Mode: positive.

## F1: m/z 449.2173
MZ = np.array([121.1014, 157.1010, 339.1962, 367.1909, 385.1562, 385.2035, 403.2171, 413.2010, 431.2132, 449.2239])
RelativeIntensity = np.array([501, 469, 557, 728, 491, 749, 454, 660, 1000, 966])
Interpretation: Ion formula C24H33O8+; adduct and structure open. Estimated probability 0.90. RT 7.1 min.
Assigned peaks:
  121.1014 C9H13+
  157.1010 C12H13+
  339.1962 C22H27O3+
  367.1909 C23H27O4+

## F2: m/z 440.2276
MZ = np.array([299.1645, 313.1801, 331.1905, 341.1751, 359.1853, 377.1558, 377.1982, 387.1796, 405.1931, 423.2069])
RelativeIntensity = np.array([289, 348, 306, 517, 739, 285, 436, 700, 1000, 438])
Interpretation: Ion C22H34NO8+, likely [M+NH4]+ of C22H30O8; structure open. Estimated probability 0.93. RT 7.2 min.
Assigned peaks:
  299.1645 C19H23O3+
  313.1801 C20H25O3+
  331.1905 C20H27O4+
  341.1751 C21H25O4+
  359.1853 C21H27O5+
  387.1796 C22H27O6+

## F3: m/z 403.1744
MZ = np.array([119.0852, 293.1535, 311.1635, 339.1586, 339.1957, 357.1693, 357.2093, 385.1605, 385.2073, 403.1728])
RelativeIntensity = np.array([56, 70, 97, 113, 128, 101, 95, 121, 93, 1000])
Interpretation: Precursor loses CH2O2 to 357.1693, CH2O2 + H2O to 339.1586. Small ions: 119.0852 C9H11+. RT 7.4 min.

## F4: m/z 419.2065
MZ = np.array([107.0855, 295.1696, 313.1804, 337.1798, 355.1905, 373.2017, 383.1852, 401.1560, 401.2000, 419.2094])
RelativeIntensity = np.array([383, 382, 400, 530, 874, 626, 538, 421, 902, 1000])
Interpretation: Ion C23H31O7+, likely [M+H]+ of C23H30O7; structure open. Estimated probability 0.77. RT 7.4 min.
Assigned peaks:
  107.0855 C8H11+
  295.1696 C20H23O2+
  313.1804 C20H25O3+
  337.1798 C22H25O3+
  355.1905 C22H27O4+
  373.2017 C22H29O5+
  383.1852 C23H27O5+
  419.2094 C23H31O7+ precursor

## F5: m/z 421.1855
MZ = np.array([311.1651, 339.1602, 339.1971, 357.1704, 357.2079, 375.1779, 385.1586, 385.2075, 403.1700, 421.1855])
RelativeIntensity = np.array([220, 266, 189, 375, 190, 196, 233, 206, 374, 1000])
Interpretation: Ion C22H29O8+, likely [M+H]+ of C22H28O8; structure open. Estimated probability 0.85. RT 7.2 min.
Possible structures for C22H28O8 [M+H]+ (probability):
  CC1CC12C(=O)C1=C(C(=O)C2O)C2(C)CCCC(C)(CC(=O)O)C2C(O)C1OC=O: 0.10
  other: 0.90
Assigned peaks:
  311.1651 C20H23O3+
  339.1602 C21H23O4+
  357.1704 C21H25O5+
  421.1855 C22H29O8+ precursor

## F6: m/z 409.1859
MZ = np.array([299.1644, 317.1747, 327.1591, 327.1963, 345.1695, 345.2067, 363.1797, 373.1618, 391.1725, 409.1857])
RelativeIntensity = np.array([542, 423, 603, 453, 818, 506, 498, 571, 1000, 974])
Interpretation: Ion C21H29O8+, likely [M+H]+ of C21H28O8; structure open. Likely class: Prenol lipids. Estimated probability 0.93. RT 7.3 min.
Assigned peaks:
  299.1644 C19H23O3+
  317.1747 C19H25O4+
  327.1591 C20H23O4+
  345.1695 C20H25O5+
  363.1797 C20H27O6+
  409.1857 C21H29O8+ precursor

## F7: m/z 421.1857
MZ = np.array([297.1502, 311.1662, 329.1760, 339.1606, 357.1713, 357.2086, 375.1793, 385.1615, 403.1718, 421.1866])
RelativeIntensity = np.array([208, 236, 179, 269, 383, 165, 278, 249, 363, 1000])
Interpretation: Ion C22H29O8+, likely [M+H]+ of C22H28O8; structure open. RT 7.0 min.

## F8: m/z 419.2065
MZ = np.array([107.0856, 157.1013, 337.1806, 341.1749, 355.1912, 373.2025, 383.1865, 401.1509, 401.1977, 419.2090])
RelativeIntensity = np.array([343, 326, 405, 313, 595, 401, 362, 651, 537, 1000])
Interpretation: Ion formula C23H31O7+; adduct and structure open. Estimated probability 0.94. RT 7.5 min.
Assigned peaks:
  107.0856 C8H11+
  157.1013 C12H13+
  337.1806 C22H25O3+
  341.1749 C21H25O4+
  355.1912 C22H27O4+
  373.2025 C22H29O5+
  383.1865 C23H27O5+
  419.2090 C23H31O7+ precursor

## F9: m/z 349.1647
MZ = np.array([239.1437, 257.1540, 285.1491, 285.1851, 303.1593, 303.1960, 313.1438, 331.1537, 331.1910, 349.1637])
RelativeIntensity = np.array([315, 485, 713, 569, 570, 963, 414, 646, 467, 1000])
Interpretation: Ion C19H25O6+, likely [M+H]+ of C19H24O6; structure open. Estimated probability 0.87. RT 7.2 min.
Assigned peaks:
  239.1437 C17H19O+
  257.1540 C17H21O2+
  285.1491 C18H21O3+
  303.1593 C18H23O4+
  313.1438 C19H21O4+
  331.1537 C19H23O5+
  349.1637 C19H25O6+ precursor

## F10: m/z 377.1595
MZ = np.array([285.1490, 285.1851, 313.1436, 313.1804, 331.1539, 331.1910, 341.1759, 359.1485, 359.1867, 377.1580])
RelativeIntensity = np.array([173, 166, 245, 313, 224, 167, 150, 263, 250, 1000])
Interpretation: Ion formula C20H25O7+; adduct and structure open. Estimated probability 1.00. RT 7.1 min.
Assigned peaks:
  285.1490 C18H21O3+
  313.1436 C19H21O4+
  331.1539 C19H23O5+
  359.1485 C20H23O6+
  377.1580 C20H25O7+ precursor

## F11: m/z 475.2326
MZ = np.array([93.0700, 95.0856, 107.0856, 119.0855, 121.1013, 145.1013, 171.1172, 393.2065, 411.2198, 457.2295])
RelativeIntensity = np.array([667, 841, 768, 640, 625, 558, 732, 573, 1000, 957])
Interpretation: Best ion formula, uncertain: C26H35O8+. Estimated probability 0.80. RT 7.4 min.
Assigned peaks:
  93.0700 C7H9+
  95.0856 C7H11+
  107.0856 C8H11+
  119.0855 C9H11+
  121.1013 C9H13+
  145.1013 C11H13+
  171.1172 C13H15+
  393.2065 C25H29O4+

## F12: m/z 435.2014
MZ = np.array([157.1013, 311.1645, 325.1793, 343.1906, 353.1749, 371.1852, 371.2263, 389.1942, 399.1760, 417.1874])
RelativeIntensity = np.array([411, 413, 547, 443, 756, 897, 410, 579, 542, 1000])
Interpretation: Precursor loses CH2O2 + H2O to 371.1852. Small ions: 157.1013 C12H13+. RT 7.4 min.

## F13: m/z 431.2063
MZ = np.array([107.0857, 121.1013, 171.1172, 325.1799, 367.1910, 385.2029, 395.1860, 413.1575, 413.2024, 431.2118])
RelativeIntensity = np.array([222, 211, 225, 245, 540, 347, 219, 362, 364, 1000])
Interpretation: Ion C24H31O7+, likely [M+H]+ of C24H30O7; structure open. Estimated probability 0.83. RT 7.3 min.
Assigned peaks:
  107.0857 C8H11+
  121.1013 C9H13+
  171.1172 C13H15+
  325.1799 C21H25O3+
  367.1910 C23H27O4+
  395.1860 C24H27O5+
  431.2118 C24H31O7+ precursor

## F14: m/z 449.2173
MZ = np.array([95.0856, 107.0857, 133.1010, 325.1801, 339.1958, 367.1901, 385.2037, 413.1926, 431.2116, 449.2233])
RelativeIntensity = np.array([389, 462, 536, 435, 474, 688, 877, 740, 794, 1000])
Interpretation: Ion C24H33O8+, likely [M+H]+ of C24H32O8; structure open. Estimated probability 0.83. RT 7.3 min.
Assigned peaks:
  95.0856 C7H11+
  107.0857 C8H11+
  133.1010 C10H13+
  325.1801 C21H25O3+
  339.1958 C22H27O3+
  367.1901 C23H27O4+

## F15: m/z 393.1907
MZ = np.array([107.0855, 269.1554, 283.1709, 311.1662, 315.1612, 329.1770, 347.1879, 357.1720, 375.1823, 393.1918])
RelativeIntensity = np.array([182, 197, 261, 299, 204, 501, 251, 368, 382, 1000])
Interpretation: Ion C21H29O7+, likely [M+H]+ of C21H28O7; structure open. RT 7.5 min.

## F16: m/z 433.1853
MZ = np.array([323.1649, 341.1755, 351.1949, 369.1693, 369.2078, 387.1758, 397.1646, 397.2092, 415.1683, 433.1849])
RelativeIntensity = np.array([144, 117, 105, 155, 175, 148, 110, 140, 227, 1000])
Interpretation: Ion C23H29O8+, likely [M+H]+ of C23H28O8; structure open. Estimated probability 0.73. RT 7.1 min.
Assigned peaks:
  323.1649 C21H23O3+
  341.1755 C21H25O4+
  369.1693 C22H25O5+
  397.1646 C23H25O6+
  433.1849 C23H29O8+ precursor

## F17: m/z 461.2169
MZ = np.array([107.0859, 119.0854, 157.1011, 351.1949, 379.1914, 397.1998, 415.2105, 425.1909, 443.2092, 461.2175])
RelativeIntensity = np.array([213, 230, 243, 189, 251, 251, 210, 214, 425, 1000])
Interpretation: Ion C25H33O8+, likely [M+H]+ of C25H32O8; structure open. Estimated probability 0.83. RT 7.4 min.
Assigned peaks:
  107.0859 C8H11+
  119.0854 C9H11+
  157.1011 C12H13+
  351.1949 C23H27O3+
  379.1914 C24H27O4+
  415.2105 C24H31O6+
  461.2175 C25H33O8+ precursor

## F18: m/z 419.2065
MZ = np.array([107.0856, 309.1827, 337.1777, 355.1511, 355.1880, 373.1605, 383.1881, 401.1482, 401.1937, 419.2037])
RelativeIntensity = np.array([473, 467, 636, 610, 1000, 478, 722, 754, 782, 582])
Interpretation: Ion formula C23H31O7+; adduct and structure open. A better scan would help confirm this. RT 7.0 min.

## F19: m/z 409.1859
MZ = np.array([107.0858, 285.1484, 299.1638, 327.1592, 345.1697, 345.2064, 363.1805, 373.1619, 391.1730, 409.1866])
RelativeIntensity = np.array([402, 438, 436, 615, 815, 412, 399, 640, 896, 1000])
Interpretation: Ion C21H29O8+, likely [M+H]+ of C21H28O8; structure open. Likely class: Prenol lipids. Estimated probability 0.95. RT 7.1 min.
Assigned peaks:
  107.0858 C8H11+
  285.1484 C18H21O3+
  299.1638 C19H23O3+
  327.1592 C20H23O4+
  345.1697 C20H25O5+
  363.1805 C20H27O6+
  409.1866 C21H29O8+ precursor

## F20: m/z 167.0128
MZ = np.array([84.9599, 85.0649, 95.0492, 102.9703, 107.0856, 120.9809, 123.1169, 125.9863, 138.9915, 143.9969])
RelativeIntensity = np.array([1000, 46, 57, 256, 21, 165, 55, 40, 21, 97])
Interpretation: Likely inorganic or metal-containing ion. Estimated probability 0.80. RT 7.3 min.

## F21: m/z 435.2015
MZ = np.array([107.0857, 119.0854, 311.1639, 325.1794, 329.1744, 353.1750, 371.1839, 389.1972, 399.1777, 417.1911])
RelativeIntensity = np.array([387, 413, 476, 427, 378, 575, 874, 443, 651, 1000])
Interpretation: Precursor loses H2O to 417.1911, CH2O2 to 389.1972. Small ions: 119.0854 C9H11+, 107.0857 C8H11+. RT 7.2 min.

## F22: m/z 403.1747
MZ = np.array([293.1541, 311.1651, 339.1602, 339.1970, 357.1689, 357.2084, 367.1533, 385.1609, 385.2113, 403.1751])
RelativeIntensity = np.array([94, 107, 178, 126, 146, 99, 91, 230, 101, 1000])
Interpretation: Best ion formula, uncertain: C22H27O7+. A better scan would help confirm this. Estimated probability 0.88. RT 7.0 min.
Assigned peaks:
  293.1541 C20H21O2+
  311.1651 C20H23O3+
  339.1602 C21H23O4+
  357.1689 C21H25O5+
  367.1533 C22H23O5+
  403.1751 C22H27O7+ precursor

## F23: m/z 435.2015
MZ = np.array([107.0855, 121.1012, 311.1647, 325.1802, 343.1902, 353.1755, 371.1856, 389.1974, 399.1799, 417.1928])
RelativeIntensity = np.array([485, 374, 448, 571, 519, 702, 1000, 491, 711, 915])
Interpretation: Ion C23H31O8+, likely [M+H]+ of C23H30O8; structure open. Estimated probability 0.82. RT 7.0 min.
Assigned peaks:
  107.0855 C8H11+
  121.1012 C9H13+
  311.1647 C20H23O3+
  325.1802 C21H25O3+
  343.1902 C21H27O4+
  353.1755 C22H25O4+
  371.1856 C22H27O5+
  389.1974 C22H29O6+
  399.1799 C23H27O6+

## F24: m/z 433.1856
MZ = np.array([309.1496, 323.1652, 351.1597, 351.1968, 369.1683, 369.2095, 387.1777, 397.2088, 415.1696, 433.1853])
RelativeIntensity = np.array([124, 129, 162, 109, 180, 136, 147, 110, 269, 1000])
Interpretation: Ion C23H29O8+, likely [M+H]+ of C23H28O8; structure open. Estimated probability 0.73. RT 7.0 min.
Assigned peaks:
  309.1496 C20H21O3+
  323.1652 C21H23O3+
  351.1597 C22H23O4+
  433.1853 C23H29O8+ precursor

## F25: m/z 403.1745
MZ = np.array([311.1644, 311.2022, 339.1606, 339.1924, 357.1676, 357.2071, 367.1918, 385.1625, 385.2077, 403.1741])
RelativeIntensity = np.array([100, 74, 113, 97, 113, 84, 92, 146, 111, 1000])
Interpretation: Best ion formula, uncertain: C22H27O7+. A better scan would help confirm this. Estimated probability 0.88. RT 7.1 min.
Assigned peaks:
  311.1644 C20H23O3+
  403.1741 C22H27O7+ precursor

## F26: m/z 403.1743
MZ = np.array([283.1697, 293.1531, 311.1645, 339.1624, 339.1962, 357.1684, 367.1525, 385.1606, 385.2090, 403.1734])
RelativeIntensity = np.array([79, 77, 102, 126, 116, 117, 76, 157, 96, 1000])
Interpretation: Best ion formula, uncertain: C22H27O7+. A better scan would help confirm this. Estimated probability 0.78. RT 7.3 min.
Assigned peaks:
  283.1697 C19H23O2+
  293.1531 C20H21O2+
  311.1645 C20H23O3+
  403.1734 C22H27O7+ precursor

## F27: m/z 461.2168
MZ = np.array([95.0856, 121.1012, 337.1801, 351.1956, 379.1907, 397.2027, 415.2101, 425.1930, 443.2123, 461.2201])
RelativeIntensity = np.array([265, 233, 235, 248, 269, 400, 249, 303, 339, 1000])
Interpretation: Ion C25H33O8+, likely [M+H]+ of C25H32O8; structure open. Estimated probability 0.85. RT 7.3 min.
Assigned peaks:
  95.0856 C7H11+
  121.1012 C9H13+
  337.1801 C22H25O3+
  351.1956 C23H27O3+
  379.1907 C24H27O4+
  461.2201 C25H33O8+ precursor

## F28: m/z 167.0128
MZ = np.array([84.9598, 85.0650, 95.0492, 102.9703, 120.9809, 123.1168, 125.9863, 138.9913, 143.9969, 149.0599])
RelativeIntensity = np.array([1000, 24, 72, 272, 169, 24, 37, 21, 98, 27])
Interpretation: Likely inorganic or metal-containing ion. Estimated probability 0.80. RT 7.2 min.

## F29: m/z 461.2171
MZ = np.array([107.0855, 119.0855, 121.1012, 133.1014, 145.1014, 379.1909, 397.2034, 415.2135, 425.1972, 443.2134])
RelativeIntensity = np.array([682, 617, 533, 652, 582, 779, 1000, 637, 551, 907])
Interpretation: Ion C25H33O8+, likely [M+H]+ of C25H32O8; structure open. Estimated probability 0.85. RT 7.0 min.
Assigned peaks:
  107.0855 C8H11+
  119.0855 C9H11+
  121.1012 C9H13+
  133.1014 C10H13+
  145.1014 C11H13+
  379.1909 C24H27O4+
  425.1972 C25H29O6+

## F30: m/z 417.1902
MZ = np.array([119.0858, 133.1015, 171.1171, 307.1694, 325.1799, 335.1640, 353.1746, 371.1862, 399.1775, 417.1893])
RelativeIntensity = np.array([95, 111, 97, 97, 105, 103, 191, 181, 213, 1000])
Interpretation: Ion formula C23H29O7+; adduct and structure open. A better scan would help confirm this. Estimated probability 0.95. RT 7.4 min.
Assigned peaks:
  119.0858 C9H11+
  133.1015 C10H13+
  171.1171 C13H15+
  307.1694 C21H23O2+
  325.1799 C21H25O3+
  335.1640 C22H23O3+
  353.1746 C22H25O4+
  371.1862 C22H27O5+
  417.1893 C23H29O7+ precursor

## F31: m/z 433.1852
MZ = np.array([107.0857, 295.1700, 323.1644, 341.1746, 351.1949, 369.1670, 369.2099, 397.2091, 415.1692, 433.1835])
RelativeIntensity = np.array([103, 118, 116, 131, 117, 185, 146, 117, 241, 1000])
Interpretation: Ion C23H29O8+, likely [M+H]+ of C23H28O8; structure open. Estimated probability 0.72. RT 7.2 min.
Assigned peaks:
  107.0857 C8H11+
  295.1700 C20H23O2+
  323.1644 C21H23O3+
  341.1746 C21H25O4+
  433.1835 C23H29O8+ precursor

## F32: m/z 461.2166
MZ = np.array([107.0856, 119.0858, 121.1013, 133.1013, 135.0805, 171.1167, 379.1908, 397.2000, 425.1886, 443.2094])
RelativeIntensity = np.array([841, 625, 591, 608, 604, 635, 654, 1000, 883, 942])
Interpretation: Ion C25H33O8+, likely [M+H]+ of C25H32O8; structure open. Estimated probability 0.83. RT 7.5 min.
Assigned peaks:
  107.0856 C8H11+
  119.0858 C9H11+
  121.1013 C9H13+
  133.1013 C10H13+
  135.0805 C9H11O+
  171.1167 C13H15+
  379.1908 C24H27O4+
  397.2000 C24H29O5+

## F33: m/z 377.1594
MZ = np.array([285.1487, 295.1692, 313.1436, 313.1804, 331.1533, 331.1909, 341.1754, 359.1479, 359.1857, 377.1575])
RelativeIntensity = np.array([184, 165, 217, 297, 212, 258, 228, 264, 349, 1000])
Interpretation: Ion formula C20H25O7+; adduct and structure open. Estimated probability 1.00. RT 7.2 min.
Assigned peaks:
  285.1487 C18H21O3+
  313.1436 C19H21O4+
  331.1533 C19H23O5+
  377.1575 C20H25O7+ precursor

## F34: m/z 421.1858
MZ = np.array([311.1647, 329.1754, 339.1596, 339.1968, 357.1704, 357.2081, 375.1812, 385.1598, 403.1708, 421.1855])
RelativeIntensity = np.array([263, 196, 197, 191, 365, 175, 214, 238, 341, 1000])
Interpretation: Ion C22H29O8+, likely [M+H]+ of C22H28O8; structure open. Estimated probability 0.85. RT 7.1 min.
Possible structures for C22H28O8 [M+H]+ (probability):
  CC1CC12C(=O)C1=C(C(=O)C2O)C2(C)CCCC(C)(CC(=O)O)C2C(O)C1OC=O: 0.10
  other: 0.90
Assigned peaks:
  311.1647 C20H23O3+
  329.1754 C20H25O4+
  339.1596 C21H23O4+
  357.1704 C21H25O5+
  375.1812 C21H27O6+
  421.1855 C22H29O8+ precursor

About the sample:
Source given for the study: environmental samples
Mass spectrometer: Q Exactive
Preparation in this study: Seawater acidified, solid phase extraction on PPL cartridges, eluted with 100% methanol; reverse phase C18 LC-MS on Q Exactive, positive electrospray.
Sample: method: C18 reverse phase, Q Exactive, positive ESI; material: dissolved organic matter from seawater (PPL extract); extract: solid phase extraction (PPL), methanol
Project: Lab ETNP 2017 and 2018
